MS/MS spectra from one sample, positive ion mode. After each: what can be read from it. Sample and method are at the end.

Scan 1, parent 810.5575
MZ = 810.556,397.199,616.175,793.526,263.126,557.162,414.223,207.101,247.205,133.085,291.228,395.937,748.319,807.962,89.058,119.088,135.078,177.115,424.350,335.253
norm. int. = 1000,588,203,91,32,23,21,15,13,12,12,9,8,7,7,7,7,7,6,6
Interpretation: Tentative composition C41H80NO14+. This scan alone may not settle the call. Confidence 0.60. Retention 1.3 min.
Peaks: m/z 263.126 C15H19O4+; m/z 397.199 C24H29O5+; m/z 793.526 C41H77O14+; m/z 810.556 C41H80NO14+ (precursor)
Possible structures for C41H76O14 [M+NH4]+ (probability): CCCCCCCCCc1ccc(OCCOCCOCCOCCOCCOCCOCCOCCOCCOCCOCCOCCOCCO)cc1: 0.25; other: 0.75

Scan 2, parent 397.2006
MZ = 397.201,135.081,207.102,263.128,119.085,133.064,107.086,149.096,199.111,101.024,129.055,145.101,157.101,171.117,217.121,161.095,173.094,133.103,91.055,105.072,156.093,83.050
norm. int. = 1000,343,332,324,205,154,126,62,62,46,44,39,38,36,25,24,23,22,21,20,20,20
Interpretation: Tentative composition C24H29O5+. Confidence 0.58. Retention 1.2 min.
Peaks: m/z 83.050 C5H7O+; m/z 91.055 C7H7+; m/z 101.024 C4H5O3+; m/z 107.086 C8H11+; m/z 119.085 C9H11+; m/z 129.055 C6H9O3+; m/z 133.064 C9H9O+; m/z 133.103 C10H13+; m/z 135.081 C9H11O+; m/z 145.101 C11H13+; m/z 149.096 C10H13O+; m/z 157.101 C12H13+; m/z 171.117 C13H15+; m/z 199.111 C14H15O+; m/z 207.102 C12H15O3+; m/z 217.121 C14H17O2+; m/z 263.128 C15H19O4+; m/z 397.201 C24H29O5+ (precursor)
Possible structures for C24H30O6 [M+H-H2O]+ (probability): Dimethyldibenzylidene sorbitol, Cc1ccc(C2OC3COC(c4ccc(C)c(C)c4)OC3C(C(O)CO)O2)cc1C: 0.10; Cc1cc(C)cc(C2OC3COC(c4cc(C)cc(C)c4)OC3C(C(O)CO)O2)c1: 0.03; other: 0.87

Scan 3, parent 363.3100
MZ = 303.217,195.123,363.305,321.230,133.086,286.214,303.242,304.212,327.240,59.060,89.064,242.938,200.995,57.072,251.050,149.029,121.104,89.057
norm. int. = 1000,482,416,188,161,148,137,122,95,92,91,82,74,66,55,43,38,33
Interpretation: Composition C20H43O5+; not identified further. This scan alone may not settle the call. Retention 1.9 min.

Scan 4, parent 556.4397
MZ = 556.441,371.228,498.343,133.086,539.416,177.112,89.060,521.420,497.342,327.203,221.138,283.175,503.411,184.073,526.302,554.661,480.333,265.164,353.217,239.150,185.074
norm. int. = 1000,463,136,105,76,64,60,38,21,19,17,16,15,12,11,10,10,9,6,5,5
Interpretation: [M+NH4]+ of C28H58O9; a weak lead is Octaethylene glycol monododecyl ether, CCCCCCCCCCCCOCCOCCOCCOCCOCCOCCOCCOCCO or something close to it. Likely class: Organooxygen compounds. Confidence 0.59. Retention 1.7 min.
Peaks: m/z 89.060 C4H9O2+; m/z 133.086 C6H13O3+; m/z 177.112 C8H17O4+; m/z 327.203 C14H31O8+; m/z 371.228 C16H35O9+; m/z 539.416 C28H59O9+; m/z 556.441 C28H62NO9+ (precursor)
Possible structures for C28H58O9 [M+NH4]+ (probability): Octaethylene glycol monododecyl ether, CCCCCCCCCCCCOCCOCCOCCOCCOCCOCCOCCOCCO: 0.59; CCCCCCCCCCC(C)OCCOCCOCCOCCOCCOCCOCCOCCO (in silico): 0.03; other: 0.38

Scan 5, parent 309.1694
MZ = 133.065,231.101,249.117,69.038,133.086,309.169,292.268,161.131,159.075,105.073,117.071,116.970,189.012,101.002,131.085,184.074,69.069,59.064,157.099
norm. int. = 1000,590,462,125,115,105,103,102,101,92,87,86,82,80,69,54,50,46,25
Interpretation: Ion C17H25O5+, likely [M+H]+ of C17H24O5; structure open. This scan alone may not settle the call. Confidence 0.79. Retention 1.3 min.
Peaks: m/z 69.069 C5H9+; m/z 117.071 C9H9+; m/z 131.085 C10H11+; m/z 133.065 C9H9O+; m/z 231.101 C14H15O3+; m/z 309.169 C17H25O5+ (precursor)

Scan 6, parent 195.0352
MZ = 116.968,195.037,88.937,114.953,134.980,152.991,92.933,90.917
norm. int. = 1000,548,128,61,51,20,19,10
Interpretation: Reads as inorganic or metal-containing ion. Confidence 0.80. Retention 2.0 min.

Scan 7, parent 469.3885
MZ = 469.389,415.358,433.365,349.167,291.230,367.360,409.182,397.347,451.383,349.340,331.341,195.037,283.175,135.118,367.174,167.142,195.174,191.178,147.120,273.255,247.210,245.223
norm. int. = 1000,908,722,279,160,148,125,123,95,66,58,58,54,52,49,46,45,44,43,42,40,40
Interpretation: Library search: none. No formula scored well. Precursor loses H2O to 451.383, 3 H2O to 415.358. Fragments with one fitting formula: 135.118 C10H15+. Retention 1.6 min.

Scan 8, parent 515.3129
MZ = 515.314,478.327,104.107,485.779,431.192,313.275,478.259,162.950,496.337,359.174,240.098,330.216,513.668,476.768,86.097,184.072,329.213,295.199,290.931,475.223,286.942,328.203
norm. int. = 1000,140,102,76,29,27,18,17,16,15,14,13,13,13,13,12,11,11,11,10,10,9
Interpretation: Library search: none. No formula scored well. Fragments with one fitting formula: 104.107 C5H14NO+, 86.097 C5H12N+. Retention 1.8 min.

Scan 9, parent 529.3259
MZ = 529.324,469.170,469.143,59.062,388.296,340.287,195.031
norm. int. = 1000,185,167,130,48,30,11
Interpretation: Tentative composition C30H45N2O6+. Another ion of the same compound would help confirm this. Retention 1.4 min.

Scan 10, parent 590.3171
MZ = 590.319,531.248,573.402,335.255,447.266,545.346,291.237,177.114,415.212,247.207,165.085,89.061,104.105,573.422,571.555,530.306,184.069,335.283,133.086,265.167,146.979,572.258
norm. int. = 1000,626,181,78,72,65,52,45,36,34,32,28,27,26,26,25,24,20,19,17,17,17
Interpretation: Likely the lipid LPC 22:6 (C30H50NO7P, [M+Na]+). Confidence 0.70. Retention 1.4 min.
Peaks: m/z 247.207 C17H27O+; m/z 335.255 C19H36NaO3+; m/z 531.248 C27H41NaO7P+; m/z 590.319 C30H50NNaO7P+ (precursor)

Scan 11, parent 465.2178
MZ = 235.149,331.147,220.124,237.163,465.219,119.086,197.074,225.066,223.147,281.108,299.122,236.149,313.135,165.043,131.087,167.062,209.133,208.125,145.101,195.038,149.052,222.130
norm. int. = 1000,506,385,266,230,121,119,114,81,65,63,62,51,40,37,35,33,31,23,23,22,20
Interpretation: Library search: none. Candidate ion formulas, none certain: C27H33N2O3S+ (98% of fragment height). Fragments with one fitting formula: 119.086 C9H11+. Retention 2.0 min.

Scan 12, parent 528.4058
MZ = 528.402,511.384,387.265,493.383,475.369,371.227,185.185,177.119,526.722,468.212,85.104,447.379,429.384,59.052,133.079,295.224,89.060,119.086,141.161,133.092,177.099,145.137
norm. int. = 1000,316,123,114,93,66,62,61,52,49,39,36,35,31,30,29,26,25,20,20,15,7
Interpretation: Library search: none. No formula scored well. Precursor loses NH3 to 511.384. Fragments with one fitting formula: 119.086 C9H11+, 89.060 C4H9O2+. Retention 1.2 min.

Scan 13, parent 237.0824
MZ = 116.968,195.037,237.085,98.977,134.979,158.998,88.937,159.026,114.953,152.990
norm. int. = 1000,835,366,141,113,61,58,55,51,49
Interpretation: Likely calcium adduct ion: CaC8H21O3S+. Confidence 0.93. Retention 1.3 min.

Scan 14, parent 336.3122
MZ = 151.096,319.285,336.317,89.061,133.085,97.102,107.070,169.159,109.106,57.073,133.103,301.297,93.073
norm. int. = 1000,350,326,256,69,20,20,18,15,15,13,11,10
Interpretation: [M+NH4]+ of C18H38O4; a weak lead is Triethylene Glycol Monododecyl Ether, CCCCCCCCCCCCOCCOCCOCCO or something close to it. This scan alone may not settle the call. Confidence 0.51. Retention 2.0 min.
Peaks: m/z 151.096 C6H15O4+; m/z 319.285 C18H39O4+
Possible structures for C18H38O4 [M+NH4]+ (probability): Triethylene Glycol Monododecyl Ether, CCCCCCCCCCCCOCCOCCOCCO: 0.51; 2-[2-[2-(10-methylundecoxy)ethoxy]ethoxy]ethanol, CC(C)CCCCCCCCCOCCOCCOCCO: 0.04; 2-[2-[2-(3-methylundecoxy)ethoxy]ethoxy]ethanol, CCCCCCCCC(C)CCOCCOCCOCCO: 0.03; 2-[2-[2-(9-methylundecoxy)ethoxy]ethoxy]ethanol, CCC(C)CCCCCCCCOCCOCCOCCO: 0.03; other: 0.39

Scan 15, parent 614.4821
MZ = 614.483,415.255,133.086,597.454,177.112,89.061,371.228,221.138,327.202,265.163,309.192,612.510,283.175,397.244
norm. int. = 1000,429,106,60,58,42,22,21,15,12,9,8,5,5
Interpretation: Ion C31H68NO10+, likely [M+NH4]+ of C31H64O10; structure open. Confidence 0.85. Retention 2.0 min.
Peaks: m/z 89.061 C4H9O2+; m/z 133.086 C6H13O3+; m/z 177.112 C8H17O4+; m/z 221.138 C10H21O5+; m/z 371.228 C16H35O9+; m/z 415.255 C18H39O10+; m/z 597.454 C31H65O10+; m/z 614.483 C31H68NO10+ (precursor)
Possible structures for C31H64O10 [M+NH4]+ (probability): CCCCCCCCCCCCCOCCOCCOCCOCCOCCOCCOCCOCCOCCO: 0.05; CCCCCCCC(CCCCC)OCCOCCOCCOCCOCCOCCOCCOCCOCCO: 0.05; CCCCCCCCCCCC(C)OCCOCCOCCOCCOCCOCCOCCOCCOCCO (in silico): 0.03; other: 0.87

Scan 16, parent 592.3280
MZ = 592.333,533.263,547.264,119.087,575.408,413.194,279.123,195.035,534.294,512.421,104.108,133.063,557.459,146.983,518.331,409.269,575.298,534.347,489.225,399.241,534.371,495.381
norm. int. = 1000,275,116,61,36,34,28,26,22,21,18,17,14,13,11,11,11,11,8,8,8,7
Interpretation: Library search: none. No formula scored well. Fragments with one fitting formula: 119.087 C9H11+, 104.108 C5H14NO+. Retention 1.5 min.

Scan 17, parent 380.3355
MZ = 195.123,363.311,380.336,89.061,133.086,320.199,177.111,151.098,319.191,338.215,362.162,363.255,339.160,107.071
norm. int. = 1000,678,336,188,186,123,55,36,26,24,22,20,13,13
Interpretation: [M+NH4]+ of C20H42O5; probably 3,6,9,12-Tetraoxatetracosan-1-ol, CCCCCCCCCCCCOCCOCCOCCOCCO or a near isomer. Confidence 0.79. Retention 1.9 min.
Peaks: m/z 195.123 C8H19O5+; m/z 363.311 C20H43O5+; m/z 380.336 C20H46NO5+ (precursor)
Possible structures for C20H42O5 [M+NH4]+ (probability): 3,6,9,12-Tetraoxatetracosan-1-ol, CCCCCCCCCCCCOCCOCCOCCOCCO: 0.79; 2-[2-[2-[2-(3-methylundecoxy)ethoxy]ethoxy]ethoxy]ethanol, CCCCCCCCC(C)CCOCCOCCOCCOCCO: 0.04; other: 0.17

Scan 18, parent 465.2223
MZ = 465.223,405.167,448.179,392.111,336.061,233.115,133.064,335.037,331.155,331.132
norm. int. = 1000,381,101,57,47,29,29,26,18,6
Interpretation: Tentative composition C26H34NaO6+. Another ion of the same compound would help confirm this. Confidence 0.65. Retention 1.3 min.
Peaks: m/z 133.064 C9H9O+; m/z 233.115 C12H18NaO3+; m/z 405.167 C23H26NaO5+; m/z 465.223 C26H34NaO6+ (precursor)

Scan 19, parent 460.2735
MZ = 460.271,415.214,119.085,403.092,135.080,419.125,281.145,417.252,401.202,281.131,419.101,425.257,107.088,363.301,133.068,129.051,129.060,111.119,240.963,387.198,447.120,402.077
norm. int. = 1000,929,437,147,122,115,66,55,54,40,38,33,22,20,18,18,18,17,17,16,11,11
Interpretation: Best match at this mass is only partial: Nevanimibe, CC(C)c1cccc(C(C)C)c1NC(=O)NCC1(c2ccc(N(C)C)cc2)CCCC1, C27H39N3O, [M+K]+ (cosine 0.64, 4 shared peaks). No formula scored well. Retention 2.1 min.

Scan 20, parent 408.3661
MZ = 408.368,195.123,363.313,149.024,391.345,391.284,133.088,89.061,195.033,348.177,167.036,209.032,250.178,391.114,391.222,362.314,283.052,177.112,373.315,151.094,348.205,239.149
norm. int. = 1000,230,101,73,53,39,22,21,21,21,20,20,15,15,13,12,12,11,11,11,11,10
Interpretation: [M+NH4]+ of C22H46O5; a weak lead is 2-[2-[2-(2-tetradecoxyethoxy)ethoxy]ethoxy]ethanol, CCCCCCCCCCCCCCOCCOCCOCCOCCO or something close to it. This scan alone may not settle the call. Confidence 0.56. Retention 1.9 min.
Peaks: m/z 195.123 C8H19O5+; m/z 363.313 C20H43O5+; m/z 391.345 C22H47O5+; m/z 408.368 C22H50NO5+ (precursor)
Possible structures for C22H46O5 [M+NH4]+ (probability): 2-[2-[2-(2-tetradecoxyethoxy)ethoxy]ethoxy]ethanol, CCCCCCCCCCCCCCOCCOCCOCCOCCO: 0.56; other: 0.44

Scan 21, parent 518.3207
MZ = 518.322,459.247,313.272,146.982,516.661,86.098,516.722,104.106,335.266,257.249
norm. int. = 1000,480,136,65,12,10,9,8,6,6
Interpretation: A weak lead: LPC 16:0, C24H50NO7P, [M+Na]+. Confidence 0.63. Retention 1.6 min.
Peaks: m/z 146.982 C2H5NaO4P+; m/z 313.272 C19H37O3+; m/z 459.247 C21H41NaO7P+; m/z 518.322 C24H50NNaO7P+ (precursor)

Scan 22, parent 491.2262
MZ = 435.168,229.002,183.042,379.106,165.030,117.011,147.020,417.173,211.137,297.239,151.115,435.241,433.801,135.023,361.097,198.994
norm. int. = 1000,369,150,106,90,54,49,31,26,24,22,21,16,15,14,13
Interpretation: Tentative composition C23H41O7P2+. Confidence 0.59. Retention 1.9 min.
Peaks: m/z 147.020 C5H8O3P+; m/z 229.002 C5H11O6P2+; m/z 379.106 C15H25O7P2+; m/z 435.168 C19H33O7P2+

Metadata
Species: Homo sapiens
Sample metadata: clinical group: no significant arthralgia, stayed on therapy; method: positive mode; material: serum; treatment: aromatase inhibitor therapy; time: 3 months
Study: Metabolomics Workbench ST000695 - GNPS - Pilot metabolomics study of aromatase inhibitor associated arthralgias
